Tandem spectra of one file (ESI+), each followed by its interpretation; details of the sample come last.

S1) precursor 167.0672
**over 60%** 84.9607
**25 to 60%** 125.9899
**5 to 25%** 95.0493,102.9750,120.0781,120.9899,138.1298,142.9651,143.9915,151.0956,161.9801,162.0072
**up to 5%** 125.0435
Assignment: Ion formula probably C7H12NaO3+. Another ion of the same compound would help confirm this. Some main peaks are unassigned, so the spectrum may be mixed. Retention time: 1.2 min.

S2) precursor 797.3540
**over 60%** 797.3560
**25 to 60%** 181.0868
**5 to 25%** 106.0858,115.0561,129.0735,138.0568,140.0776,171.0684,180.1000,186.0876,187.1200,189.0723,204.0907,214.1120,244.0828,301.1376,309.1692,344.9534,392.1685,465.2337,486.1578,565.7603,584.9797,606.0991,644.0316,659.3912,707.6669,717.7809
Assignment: Small ions: 106.0858 C4H12NO2+. No formula scored well. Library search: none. Retention time: 2.2 min.

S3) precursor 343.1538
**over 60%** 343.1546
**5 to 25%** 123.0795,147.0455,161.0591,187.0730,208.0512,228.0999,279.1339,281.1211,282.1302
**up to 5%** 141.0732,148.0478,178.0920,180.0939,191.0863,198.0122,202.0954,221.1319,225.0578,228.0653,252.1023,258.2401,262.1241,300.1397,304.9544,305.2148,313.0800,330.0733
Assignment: Ion formula probably C20H23O5+. Retention time: 3.7 min.

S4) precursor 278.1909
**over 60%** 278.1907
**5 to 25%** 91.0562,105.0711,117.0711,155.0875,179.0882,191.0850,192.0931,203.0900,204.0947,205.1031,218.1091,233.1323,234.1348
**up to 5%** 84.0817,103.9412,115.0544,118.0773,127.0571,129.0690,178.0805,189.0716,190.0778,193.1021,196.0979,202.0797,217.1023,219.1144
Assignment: Ion formula probably C20H24N+. This scan alone may not settle the call. Retention time: 4.2 min.

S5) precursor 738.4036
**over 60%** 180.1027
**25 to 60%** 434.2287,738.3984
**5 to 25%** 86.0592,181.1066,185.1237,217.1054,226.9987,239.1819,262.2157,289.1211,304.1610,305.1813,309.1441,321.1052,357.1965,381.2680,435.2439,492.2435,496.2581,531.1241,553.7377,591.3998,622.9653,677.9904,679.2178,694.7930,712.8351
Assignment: Small ions: 86.0592 C4H8NO+. No formula scored well. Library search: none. Retention time: 4.2 min.

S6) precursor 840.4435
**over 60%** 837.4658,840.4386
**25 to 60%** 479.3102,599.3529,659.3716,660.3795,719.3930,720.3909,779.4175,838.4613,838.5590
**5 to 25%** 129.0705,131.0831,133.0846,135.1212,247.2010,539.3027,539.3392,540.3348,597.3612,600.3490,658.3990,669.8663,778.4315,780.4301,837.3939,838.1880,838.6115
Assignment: Ion formula probably C41H68NaO16+. The selected precursor is its M+1 isotope peak. (p = 0.71). Retention time: 6.7 min.

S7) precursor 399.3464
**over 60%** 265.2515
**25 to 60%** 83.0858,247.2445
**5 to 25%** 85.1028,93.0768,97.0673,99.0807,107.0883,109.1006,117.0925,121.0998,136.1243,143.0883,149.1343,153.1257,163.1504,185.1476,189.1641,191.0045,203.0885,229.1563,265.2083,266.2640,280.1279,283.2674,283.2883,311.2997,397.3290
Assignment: Ion formula probably C24H47O4+. Some main peaks are unassigned, so the spectrum may be mixed. Retention time: 8.2 min.

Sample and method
Source: Homo sapiens
Mass spectrometer: maXis
Preparation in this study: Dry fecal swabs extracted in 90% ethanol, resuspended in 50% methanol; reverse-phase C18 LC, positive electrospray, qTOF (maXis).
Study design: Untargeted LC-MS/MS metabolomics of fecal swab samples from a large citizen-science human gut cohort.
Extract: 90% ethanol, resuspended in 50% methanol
Clinical group: unhealthy (not otherwise specified)
Material: feces
Data set: AmericanGut3K dataset
Keywords: Fecal
